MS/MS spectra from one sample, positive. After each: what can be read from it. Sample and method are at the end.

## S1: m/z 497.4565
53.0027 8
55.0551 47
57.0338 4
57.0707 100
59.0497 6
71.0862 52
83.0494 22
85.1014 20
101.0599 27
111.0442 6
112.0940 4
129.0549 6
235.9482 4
Ion formula probably C31H61O4+. Confidence 0.81. Observed at 21.1 min.

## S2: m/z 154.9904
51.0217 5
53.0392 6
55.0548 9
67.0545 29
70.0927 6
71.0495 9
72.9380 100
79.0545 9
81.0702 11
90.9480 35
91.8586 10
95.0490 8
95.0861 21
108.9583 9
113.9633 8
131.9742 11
Probably not a sample metabolite as such: iron adduct ion, FeC4H7N2O+. Confidence 0.95. Observed at 21.0 min.

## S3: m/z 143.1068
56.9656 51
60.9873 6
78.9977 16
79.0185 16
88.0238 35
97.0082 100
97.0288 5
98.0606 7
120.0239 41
Ion formula probably C8H15O2+. The call may need more than this one scan. Much of the strong signal is not assigned to this ion. Observed at 21.1 min.

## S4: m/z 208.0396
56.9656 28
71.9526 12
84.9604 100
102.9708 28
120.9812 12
Reads as inorganic or metal-containing ion. Confidence 0.80. Observed at 21.2 min.

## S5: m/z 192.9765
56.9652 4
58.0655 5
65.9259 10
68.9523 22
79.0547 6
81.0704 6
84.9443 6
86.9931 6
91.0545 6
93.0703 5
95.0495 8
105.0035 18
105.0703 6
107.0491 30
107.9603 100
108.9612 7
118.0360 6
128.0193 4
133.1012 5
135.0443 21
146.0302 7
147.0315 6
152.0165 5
No formula scored well. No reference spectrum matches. Observed at 21.1 min.

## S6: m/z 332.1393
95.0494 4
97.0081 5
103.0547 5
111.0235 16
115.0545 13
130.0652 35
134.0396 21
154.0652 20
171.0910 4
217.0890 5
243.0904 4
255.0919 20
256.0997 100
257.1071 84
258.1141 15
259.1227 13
Precursor loses C2H5NO2 to 257.1071. Ion formula probably C20H18N3O2+. Confidence 0.61. Observed at 21.1 min.

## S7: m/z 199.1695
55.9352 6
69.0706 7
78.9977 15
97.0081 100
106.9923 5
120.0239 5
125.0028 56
The ion is C12H23O2+. This ion alone may not settle the call. Much of the strong signal is not assigned to this ion. Observed at 21.1 min.

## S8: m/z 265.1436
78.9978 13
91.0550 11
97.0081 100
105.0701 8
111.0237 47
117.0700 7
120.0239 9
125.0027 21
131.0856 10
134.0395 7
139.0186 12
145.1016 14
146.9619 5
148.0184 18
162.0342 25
Likely formula C15H20O4 ([M+H]+, ion C15H21O4+). Much of the strong signal is not assigned to this ion. Observed at 21.0 min.

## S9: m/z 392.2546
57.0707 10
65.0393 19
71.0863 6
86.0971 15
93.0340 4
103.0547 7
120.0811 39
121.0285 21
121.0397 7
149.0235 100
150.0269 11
[M+H]+ of C21H33N3O4; a weak lead is Leu-Leu-Phe, CC(C)CC(N)C(=O)NC(CC(C)C)C(=O)NC(Cc1ccccc1)C(=O)O or something close to it. Class: Polypeptides. A better scan would help confirm this. Confidence 0.52. Observed at 21.1 min.
Candidates for C21H33N3O4 [M+H]+, with the chance of each: Leu-Leu-Phe, CC(C)CC(N)C(=O)NC(CC(C)C)C(=O)NC(Cc1ccccc1)C(=O)O, p=21%; Leu-Ile-Phe, CCC(C)C(NC(=O)C(N)CC(C)C)C(=O)NC(Cc1ccccc1)C(=O)O, p=9%; Ile-Leu-Phe, CCC(C)C(N)C(=O)NC(CC(C)C)C(=O)NC(Cc1ccccc1)C(=O)O, p=5%; Ile-Ile-Phe, CCC(C)C(N)C(=O)NC(C(=O)NC(Cc1ccccc1)C(=O)O)C(C)CC, p=5%; something else, p=60%

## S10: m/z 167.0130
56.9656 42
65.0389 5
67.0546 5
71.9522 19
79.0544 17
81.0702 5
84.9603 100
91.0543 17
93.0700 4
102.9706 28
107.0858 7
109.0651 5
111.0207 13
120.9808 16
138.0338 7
Probably not a sample metabolite as such: calcium adduct ion, CaC5H7N2O2+. Confidence 0.75. Observed at 21.2 min.

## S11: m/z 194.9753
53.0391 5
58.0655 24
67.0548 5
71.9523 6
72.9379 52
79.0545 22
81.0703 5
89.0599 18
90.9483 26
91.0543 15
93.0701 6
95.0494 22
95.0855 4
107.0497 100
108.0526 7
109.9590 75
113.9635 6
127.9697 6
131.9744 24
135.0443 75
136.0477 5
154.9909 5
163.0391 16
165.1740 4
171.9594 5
No formula scored well. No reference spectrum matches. Observed at 21.2 min.

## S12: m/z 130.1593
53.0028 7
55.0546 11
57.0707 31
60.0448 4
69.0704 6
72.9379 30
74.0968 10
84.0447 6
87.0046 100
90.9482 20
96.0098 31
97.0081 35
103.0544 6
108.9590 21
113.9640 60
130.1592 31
Precursor loses C4H8 to 74.0968. Ion formula probably C8H20N+. The call may need more than this one scan. Much of the strong signal is not assigned to this ion. Observed at 20.9 min.

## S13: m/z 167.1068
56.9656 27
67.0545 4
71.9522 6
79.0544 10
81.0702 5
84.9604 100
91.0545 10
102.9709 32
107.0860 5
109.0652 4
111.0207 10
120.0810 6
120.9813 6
Ion formula probably C10H15O2+. The call may need more than this one scan. Much of the strong signal is not assigned to this ion. Observed at 21.1 min.

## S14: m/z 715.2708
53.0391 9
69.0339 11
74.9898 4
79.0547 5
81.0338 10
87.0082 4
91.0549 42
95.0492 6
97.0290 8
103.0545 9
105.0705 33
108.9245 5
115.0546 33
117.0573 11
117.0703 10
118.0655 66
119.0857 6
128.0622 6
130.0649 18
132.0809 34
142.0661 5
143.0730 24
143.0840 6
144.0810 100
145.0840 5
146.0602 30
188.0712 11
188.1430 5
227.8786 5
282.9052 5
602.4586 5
Small ions: 144.0810 C10H10N+, 118.0655 C8H8N+, 91.0549 C7H7+. Often a marker: 91.0549 (benzyl or tropylium); isomers are possible. Ranked ion formulas (unconfirmed): C35H43N2O14+ 0.25. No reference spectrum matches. Observed at 21.1 min.

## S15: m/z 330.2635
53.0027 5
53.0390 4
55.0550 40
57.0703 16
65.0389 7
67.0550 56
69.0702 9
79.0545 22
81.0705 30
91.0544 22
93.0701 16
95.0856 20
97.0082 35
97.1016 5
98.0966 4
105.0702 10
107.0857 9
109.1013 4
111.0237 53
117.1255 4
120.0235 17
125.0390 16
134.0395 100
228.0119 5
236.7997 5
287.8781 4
Small ions: 91.0544 C7H7+, 81.0705 C6H9+, 79.0545 C6H7+. Often a marker: 91.0544 (benzyl or tropylium); isomers are possible. No formula scored well. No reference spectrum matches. Observed at 21.0 min.

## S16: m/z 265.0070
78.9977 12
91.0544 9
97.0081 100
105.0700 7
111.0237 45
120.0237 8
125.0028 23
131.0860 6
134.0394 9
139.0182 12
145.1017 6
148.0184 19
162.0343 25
No formula scored well. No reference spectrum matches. Observed at 21.0 min.

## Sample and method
MS platform: Thermo-Fisher Q-Orbitrap MS/MS
Preparation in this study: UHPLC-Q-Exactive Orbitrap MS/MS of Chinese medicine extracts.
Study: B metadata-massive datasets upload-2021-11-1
